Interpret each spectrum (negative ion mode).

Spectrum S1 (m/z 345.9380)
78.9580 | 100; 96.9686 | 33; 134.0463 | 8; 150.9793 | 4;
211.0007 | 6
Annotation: Likely inorganic or metal-containing ion. Estimated probability 0.65. The spectrum may be mixed. tR 11.0 min. Collision energy 30.

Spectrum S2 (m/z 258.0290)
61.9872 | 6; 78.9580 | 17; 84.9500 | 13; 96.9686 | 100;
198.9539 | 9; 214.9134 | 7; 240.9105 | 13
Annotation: Likely inorganic or metal-containing ion. Estimated probability 0.80. tR 11.1 min. Collision energy 30.

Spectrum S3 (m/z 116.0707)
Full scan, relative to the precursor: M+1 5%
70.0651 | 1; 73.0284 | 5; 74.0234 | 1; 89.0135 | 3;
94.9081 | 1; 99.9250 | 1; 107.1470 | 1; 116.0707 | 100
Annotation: Losses from the precursor: C3H6 to 74.0234, CH2O2 to 70.0651. tR 11.1 min. Collision energy 30.

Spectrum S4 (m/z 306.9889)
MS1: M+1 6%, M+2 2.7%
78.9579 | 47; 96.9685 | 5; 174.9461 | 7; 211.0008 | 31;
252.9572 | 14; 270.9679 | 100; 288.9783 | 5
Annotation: Likely inorganic or metal-containing ion. Estimated probability 0.80. tR 11.3 min. Collision energy 30.

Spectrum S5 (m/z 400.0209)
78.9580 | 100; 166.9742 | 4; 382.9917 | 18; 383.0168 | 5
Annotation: Likely inorganic or metal-containing ion. Estimated probability 0.80. tR 11.6 min. Collision energy 30.

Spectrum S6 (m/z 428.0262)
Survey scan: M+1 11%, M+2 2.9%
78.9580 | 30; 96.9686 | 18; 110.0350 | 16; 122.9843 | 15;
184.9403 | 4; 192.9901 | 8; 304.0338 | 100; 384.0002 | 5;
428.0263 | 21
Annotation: Composition C11H16N3O11P2-; not identified further. tR 11.8 min. Collision energy 30.

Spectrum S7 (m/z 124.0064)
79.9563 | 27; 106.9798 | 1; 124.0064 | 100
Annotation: Likely inorganic or metal-containing ion. Estimated probability 0.80. tR 11.9 min. Collision energy 30.

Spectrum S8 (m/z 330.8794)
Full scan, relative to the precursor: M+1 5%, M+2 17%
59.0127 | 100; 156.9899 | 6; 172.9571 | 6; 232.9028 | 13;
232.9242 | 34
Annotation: Likely inorganic or metal-containing ion. Estimated probability 0.80. tR 12.0 min. Collision energy 30.

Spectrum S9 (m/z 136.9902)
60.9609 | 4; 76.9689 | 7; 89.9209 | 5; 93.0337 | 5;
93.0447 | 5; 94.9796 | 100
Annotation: Likely inorganic or metal-containing ion. Estimated probability 0.80. tR 12.7 min. Collision energy 30.

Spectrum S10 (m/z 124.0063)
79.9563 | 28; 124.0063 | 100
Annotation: Likely inorganic or metal-containing ion. Estimated probability 0.80. tR 12.8 min. Collision energy 30.

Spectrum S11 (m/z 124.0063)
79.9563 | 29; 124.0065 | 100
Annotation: Likely inorganic or metal-containing ion. Estimated probability 0.65. tR 14.5 min. Collision energy 30.

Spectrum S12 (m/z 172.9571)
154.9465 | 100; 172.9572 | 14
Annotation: Likely inorganic or metal-containing ion. Estimated probability 0.80. tR 14.9 min. Collision energy 30.

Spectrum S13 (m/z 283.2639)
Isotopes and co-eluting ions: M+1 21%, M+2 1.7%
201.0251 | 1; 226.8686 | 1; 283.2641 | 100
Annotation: Composition C18H35O2-; not identified further. This scan alone may not settle the call. tR 15.0 min. Collision energy 30.

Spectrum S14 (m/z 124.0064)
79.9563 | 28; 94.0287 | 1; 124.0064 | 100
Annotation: Likely inorganic or metal-containing ion. This scan alone may not settle the call. Estimated probability 0.78. tR 15.7 min. Collision energy 30.

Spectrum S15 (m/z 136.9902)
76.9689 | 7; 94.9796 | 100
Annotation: Likely inorganic or metal-containing ion. This scan alone may not settle the call. Estimated probability 0.68. tR 17.8 min. Collision energy 30.

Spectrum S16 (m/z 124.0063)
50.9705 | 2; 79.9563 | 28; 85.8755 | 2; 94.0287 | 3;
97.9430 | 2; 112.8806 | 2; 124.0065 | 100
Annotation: Likely inorganic or metal-containing ion. Estimated probability 0.65. tR 19.8 min. Collision energy 30.

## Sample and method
Sample origin: Mus musculus
Mass spectrometer: Thermo Q Exactive HF-X Orbitrap
Treatment: fasting 18 h
Material: Liver
Genotype: hepatic Pptc7 knockout
Extract: acetonitrile/methanol/water 4/4/2
Method: HILIC negative mode
Sample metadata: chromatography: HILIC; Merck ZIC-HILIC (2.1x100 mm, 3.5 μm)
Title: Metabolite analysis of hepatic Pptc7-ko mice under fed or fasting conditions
